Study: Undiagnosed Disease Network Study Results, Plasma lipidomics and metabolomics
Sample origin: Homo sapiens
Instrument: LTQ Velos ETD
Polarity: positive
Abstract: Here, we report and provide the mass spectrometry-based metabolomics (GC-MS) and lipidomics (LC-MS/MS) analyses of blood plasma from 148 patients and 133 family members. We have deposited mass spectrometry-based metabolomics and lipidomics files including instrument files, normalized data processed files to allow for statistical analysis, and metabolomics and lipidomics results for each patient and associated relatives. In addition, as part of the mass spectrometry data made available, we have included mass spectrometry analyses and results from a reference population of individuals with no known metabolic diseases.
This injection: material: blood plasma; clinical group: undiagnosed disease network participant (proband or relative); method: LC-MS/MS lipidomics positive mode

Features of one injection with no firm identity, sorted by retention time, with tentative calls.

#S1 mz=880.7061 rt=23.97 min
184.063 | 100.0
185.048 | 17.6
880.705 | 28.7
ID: Best ion formula, uncertain: C52H97NO7P+. What was isolated is the M+2 isotope of that ion.

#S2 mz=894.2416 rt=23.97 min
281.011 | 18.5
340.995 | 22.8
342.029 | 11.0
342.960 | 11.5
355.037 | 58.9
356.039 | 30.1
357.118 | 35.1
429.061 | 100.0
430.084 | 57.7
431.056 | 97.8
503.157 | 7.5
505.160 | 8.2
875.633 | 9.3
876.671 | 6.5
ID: Likely siloxane background ion. A better scan would help confirm this.

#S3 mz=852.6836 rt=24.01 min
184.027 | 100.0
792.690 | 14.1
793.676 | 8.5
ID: Best ion formula, uncertain: C50H95NO7P+. A better scan would help confirm this.
